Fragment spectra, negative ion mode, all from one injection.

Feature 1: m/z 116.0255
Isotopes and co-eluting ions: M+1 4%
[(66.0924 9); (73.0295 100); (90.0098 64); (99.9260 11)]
Composition C6H2N3-; not identified further. This scan alone may not settle the call. Much of the strong signal is not assigned to this ion. Retention 12.2 min. CE 37.

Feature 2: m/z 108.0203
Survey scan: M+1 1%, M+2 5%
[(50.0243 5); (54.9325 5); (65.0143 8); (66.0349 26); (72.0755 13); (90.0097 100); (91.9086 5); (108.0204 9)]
Mass differences fit H2O to 90.0097. No formula scored well. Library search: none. Retention 12.3 min. CE 37.

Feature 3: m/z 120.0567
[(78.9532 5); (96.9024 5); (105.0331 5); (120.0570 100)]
Tentative composition C6H6N3-. The spectrum may be mixed. Retention 12.3 min. CE 37.

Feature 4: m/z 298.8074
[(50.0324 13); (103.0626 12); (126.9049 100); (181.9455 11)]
Reads as inorganic or metal-containing ion. Retention 12.4 min. CE 37.

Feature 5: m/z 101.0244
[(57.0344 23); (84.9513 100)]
Likely formula C4H6O3 ([M-H]-, ion C4H5O3-). The spectrum may be mixed. Retention 12.4 min. CE 37.

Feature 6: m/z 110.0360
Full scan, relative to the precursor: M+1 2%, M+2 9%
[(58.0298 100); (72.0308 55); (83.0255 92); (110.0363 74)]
Likely formula C4H5N3O ([M-H]-, ion C4H4N3O-). Retention 12.4 min. CE 37.

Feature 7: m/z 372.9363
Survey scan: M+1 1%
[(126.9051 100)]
Reads as inorganic or metal-containing ion. Retention 12.4 min. CE 37.

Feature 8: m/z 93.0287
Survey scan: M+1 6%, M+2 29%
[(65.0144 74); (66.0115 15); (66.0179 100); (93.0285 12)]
Composition C4H2N3-; not identified further. The selected precursor is its M+1 isotope peak. Retention 12.5 min. CE 37.

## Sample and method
Source: Mus musculus
Acquired on: Thermo Q Exactive Plus Orbitrap
Time: 60 min after glutamine
Treatment: 5 mM glutamine resupply after glutamine-free medium
Genotype: GLS2 knockout
Material: primary hepatocytes
Sample: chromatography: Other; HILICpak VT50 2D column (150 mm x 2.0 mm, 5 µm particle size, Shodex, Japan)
Title: GLS2KO vs WT mouse hepatocytes
